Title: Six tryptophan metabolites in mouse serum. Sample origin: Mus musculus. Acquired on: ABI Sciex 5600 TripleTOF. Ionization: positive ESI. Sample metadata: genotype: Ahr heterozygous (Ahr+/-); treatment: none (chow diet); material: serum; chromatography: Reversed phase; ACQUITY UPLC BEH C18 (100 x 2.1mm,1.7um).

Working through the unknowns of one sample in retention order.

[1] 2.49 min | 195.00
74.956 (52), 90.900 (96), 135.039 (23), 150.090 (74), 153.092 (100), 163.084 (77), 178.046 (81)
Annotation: Likely inorganic or metal-containing ion. A better scan would help confirm this. Confidence 0.78.

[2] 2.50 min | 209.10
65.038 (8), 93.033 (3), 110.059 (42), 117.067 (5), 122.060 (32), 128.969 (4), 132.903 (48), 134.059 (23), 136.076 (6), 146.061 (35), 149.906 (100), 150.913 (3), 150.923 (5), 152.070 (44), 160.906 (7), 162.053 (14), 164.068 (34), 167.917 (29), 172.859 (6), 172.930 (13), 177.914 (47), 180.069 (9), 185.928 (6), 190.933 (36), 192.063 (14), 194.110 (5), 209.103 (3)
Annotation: Likely inorganic or metal-containing ion. A better scan would help confirm this. Confidence 0.78.

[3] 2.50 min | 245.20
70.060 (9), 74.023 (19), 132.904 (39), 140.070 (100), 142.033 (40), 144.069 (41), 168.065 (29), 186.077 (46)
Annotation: Likely inorganic or metal-containing ion. A better scan would help confirm this. Confidence 0.78.

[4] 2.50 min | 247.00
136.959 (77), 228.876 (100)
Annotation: Likely inorganic or metal-containing ion. A better scan would help confirm this. Confidence 0.78.

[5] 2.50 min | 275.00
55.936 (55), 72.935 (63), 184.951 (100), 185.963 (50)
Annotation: Likely inorganic or metal-containing ion. A better scan would help confirm this. Confidence 0.78.

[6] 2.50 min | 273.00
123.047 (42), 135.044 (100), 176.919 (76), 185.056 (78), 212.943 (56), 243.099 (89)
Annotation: Likely inorganic or metal-containing ion. A better scan would help confirm this. Confidence 0.78.

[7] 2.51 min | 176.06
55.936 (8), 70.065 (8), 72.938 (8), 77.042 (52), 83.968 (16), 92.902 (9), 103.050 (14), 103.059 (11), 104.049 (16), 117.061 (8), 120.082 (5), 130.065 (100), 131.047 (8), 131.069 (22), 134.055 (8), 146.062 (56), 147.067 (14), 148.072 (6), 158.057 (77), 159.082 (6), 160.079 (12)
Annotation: Likely inorganic or metal-containing ion. A better scan would help confirm this. Confidence 0.78.

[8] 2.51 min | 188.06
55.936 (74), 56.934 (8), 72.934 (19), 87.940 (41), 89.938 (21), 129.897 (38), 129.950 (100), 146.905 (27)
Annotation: Likely inorganic or metal-containing ion. A better scan would help confirm this. Confidence 0.78.

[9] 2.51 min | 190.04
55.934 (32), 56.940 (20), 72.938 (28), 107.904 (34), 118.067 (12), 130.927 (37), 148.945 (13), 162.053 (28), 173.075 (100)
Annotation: Likely inorganic or metal-containing ion. A better scan would help confirm this. Confidence 0.78.

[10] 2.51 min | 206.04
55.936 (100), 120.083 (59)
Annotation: Likely inorganic or metal-containing ion. A better scan would help confirm this. Confidence 0.78.

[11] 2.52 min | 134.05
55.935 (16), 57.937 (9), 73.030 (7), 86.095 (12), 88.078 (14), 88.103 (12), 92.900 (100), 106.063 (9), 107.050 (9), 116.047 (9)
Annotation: Likely inorganic or metal-containing ion. Confidence 0.80.

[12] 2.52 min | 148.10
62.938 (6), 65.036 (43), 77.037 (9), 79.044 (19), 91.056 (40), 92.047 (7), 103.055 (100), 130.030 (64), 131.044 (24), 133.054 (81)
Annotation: Likely inorganic or metal-containing ion. A better scan would help confirm this. Confidence 0.78.

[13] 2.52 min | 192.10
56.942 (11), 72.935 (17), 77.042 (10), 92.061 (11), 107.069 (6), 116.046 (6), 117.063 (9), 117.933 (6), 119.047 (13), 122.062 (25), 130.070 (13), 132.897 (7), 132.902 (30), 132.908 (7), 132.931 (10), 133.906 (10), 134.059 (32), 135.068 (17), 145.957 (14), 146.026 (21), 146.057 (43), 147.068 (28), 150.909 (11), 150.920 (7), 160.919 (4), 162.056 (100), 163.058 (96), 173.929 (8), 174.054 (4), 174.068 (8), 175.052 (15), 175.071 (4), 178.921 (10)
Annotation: Likely inorganic or metal-containing ion. A better scan would help confirm this. Confidence 0.78.

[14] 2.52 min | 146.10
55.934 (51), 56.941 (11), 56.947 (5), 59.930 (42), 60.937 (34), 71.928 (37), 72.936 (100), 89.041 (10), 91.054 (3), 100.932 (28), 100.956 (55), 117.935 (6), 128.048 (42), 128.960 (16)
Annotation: Likely inorganic or metal-containing ion. Confidence 0.80.

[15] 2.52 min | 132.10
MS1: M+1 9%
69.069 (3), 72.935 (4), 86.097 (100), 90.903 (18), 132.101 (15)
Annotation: No confident match or formula.
